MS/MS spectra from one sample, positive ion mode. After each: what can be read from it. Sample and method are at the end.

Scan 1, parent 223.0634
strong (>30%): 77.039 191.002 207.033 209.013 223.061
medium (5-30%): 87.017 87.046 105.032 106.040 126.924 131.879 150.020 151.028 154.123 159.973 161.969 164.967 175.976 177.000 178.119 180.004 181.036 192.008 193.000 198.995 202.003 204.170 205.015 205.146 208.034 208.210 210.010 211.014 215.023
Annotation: Low-mass fragments fit 77.039 C6H5+. Elutes at 3.7 min.

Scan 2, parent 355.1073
strong (>30%): 259.119 [C13H15N4O2+] 305.071 [C13H13N4O3S+]
medium (5-30%): 108.043 117.046 131.001 132.069 151.036 [C3H7N2O5+] 161.074 [C6H13N2OS+] 172.056 185.087 186.069 [C7H12N3OS+] 200.081 [C11H10N3O+] 211.059 225.080 227.075 228.073 229.071 [C11H9N4O2+] 242.086 [C11H16NO3S+] 243.090 [C9H15N4O2S+] 244.093 [C9H14N3O5+] 257.109 260.123 295.014 306.072 307.072 330.044
weak (<5%): 109.027 156.010 170.075 [C7H12N3S+] 185.052 205.093 [C6H13N4O4+] 207.042 232.059 246.940 295.839 298.923
Annotation: C14H19N4O5S+; most likely C14H18N4O5S as [M+H]+. No structure assigned. Elutes at 3.4 min.

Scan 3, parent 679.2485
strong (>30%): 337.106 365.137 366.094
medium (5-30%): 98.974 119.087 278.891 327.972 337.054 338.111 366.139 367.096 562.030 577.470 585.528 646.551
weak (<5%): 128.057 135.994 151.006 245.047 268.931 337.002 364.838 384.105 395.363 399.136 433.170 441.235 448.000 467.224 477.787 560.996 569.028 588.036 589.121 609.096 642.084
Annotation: Unknown. Elutes at 3.2 min.

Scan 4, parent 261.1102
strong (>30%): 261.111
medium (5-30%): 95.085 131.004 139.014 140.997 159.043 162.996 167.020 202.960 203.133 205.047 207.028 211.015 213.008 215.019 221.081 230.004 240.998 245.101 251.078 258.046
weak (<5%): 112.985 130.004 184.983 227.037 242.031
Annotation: Ion formula probably C13H18NaO4+. Elutes at 4.0 min.

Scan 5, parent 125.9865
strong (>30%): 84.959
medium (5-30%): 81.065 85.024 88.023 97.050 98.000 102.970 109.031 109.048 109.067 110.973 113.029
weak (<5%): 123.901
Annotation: Likely inorganic or metal-containing ion. This scan alone may not settle the call. Elutes at 3.7 min.

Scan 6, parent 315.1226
strong (>30%): 149.060 [C9H9O2+]
medium (5-30%): 105.033 [C7H5O+] 150.064
weak (<5%): 77.038 111.044 120.990 149.024 207.025 223.063 258.046
Annotation: [M+H]+ of C18H18O5; a weak lead is Diethylene glycol dibenzoate, O=C(OCCOCCOC(=O)c1ccccc1)c1ccccc1 or something close to it. This scan alone may not settle the call. Elutes at 4.0 min.
Ranked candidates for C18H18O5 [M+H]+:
  Diethylene glycol dibenzoate, O=C(OCCOCCOC(=O)c1ccccc1)c1ccccc1, p=0.38
  other, p=0.62

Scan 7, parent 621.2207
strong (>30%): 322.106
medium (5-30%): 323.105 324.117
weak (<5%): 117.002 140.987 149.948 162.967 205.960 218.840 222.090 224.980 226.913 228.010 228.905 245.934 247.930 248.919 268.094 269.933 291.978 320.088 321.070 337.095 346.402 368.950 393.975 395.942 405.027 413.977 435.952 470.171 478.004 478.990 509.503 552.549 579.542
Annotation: Ion formula probably C34H34N2NaO8+. This scan alone may not settle the call. Elutes at 3.9 min.

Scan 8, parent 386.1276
strong (>30%): 229.110 [C14H15NO2+•] 386.128 [C18H20N5O3S+ precursor]
medium (5-30%): 125.059 211.101 [C9H15N4S+] 215.092 [C11H11N4O+] 218.112 [C14H18S+•] 231.124 [C12H15N4O+] 234.979 279.123 [C16H15N4O+]
weak (<5%): 83.010 131.003 138.089 153.079 154.077 157.049 157.077 [C10H9N2+] 158.048 164.966 174.067 [C9H8N3O+] 174.109 175.040 [C10H7O3+] 184.003 185.026 194.962 195.064 197.080 211.990 217.946 230.117 [C14H16NO2+] 261.992 304.124 312.090 [C15H14N5OS+] 315.955 326.001 327.918 371.077
Annotation: C18H20N5O3S+; most likely C18H19N5O3S as [M+H]+. No structure assigned. This scan alone may not settle the call. Elutes at 4.1 min.

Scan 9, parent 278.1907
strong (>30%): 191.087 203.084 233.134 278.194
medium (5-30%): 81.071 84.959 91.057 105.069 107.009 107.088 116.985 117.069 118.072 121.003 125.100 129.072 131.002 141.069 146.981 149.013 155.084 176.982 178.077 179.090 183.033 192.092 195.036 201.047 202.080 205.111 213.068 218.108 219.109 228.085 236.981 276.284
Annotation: Losses from the precursor: C2H7N to 233.134. Low-mass fragments fit 117.069 C9H9+, 105.069 C8H9+, 81.071 C6H9+. Elutes at 3.8 min.

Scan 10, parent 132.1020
strong (>30%): 86.096 [C5H12N+] 132.103 [C6H14NO2+ precursor]
medium (5-30%): 86.041 86.060 [C4H8NO+] 87.098 90.903 90.947 93.019 93.037 95.049 100.944 102.028 114.090 126.045
weak (<5%): 113.056 113.966 122.017
Annotation: [M+H]+ of C6H13NO2; a weak lead is Leucine, CC(C)CC(N)C(=O)O or something close to it. Class: Carboxylic acids and derivatives. This scan alone may not settle the call. Elutes at 3.7 min.
Ranked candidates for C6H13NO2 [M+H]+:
  Leucine, CC(C)CC(N)C(=O)O, p=0.56
  Isoleucine, CCC(C)C(N)C(=O)O, p=0.06
  other, p=0.38

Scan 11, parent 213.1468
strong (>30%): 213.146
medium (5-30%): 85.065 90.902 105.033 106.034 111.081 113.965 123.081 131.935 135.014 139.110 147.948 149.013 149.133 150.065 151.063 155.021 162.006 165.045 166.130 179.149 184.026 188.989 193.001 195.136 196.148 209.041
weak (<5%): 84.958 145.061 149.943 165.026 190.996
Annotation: Losses from the precursor: H2O to 195.136. Elutes at 3.4 min.

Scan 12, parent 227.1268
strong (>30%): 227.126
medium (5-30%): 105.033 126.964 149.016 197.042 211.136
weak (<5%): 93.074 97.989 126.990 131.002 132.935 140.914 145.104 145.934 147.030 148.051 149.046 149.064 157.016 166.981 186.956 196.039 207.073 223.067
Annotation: Ion formula probably C12H19O4+. This scan alone may not settle the call. Elutes at 3.5 min.

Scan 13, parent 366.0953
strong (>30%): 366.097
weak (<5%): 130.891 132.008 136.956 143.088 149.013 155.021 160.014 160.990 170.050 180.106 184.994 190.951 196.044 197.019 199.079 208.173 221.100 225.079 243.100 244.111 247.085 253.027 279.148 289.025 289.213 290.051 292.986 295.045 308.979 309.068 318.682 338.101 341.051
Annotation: Ion formula probably C18H17NNaO6+. This ion alone may not settle the call. Elutes at 3.2 min.

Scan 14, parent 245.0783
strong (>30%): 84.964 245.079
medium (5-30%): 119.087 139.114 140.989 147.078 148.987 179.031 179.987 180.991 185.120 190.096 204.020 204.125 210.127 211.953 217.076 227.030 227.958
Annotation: Ion formula probably C12H14NaO4+. This scan alone may not settle the call. Much of the strong signal is not assigned to this ion. Elutes at 4.0 min.

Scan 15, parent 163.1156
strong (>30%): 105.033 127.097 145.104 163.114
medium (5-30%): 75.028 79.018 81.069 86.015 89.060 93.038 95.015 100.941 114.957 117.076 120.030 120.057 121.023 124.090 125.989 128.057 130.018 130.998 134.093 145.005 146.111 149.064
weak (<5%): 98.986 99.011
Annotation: Ion formula probably C8H19OS+. The call may need more than this one scan. Much of the strong signal is not assigned to this ion. Elutes at 3.2 min.

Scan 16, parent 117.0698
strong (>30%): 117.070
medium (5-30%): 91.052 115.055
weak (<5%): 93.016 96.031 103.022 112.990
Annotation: Ion formula C9H9+; adduct and structure open. This scan alone may not settle the call. Elutes at 3.3 min.

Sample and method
Mass spectrometer: maXis
Run type: pooled QC
Study: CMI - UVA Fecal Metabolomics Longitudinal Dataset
Keywords: CMI, GNPS, Fecal, Metabolomics
Repository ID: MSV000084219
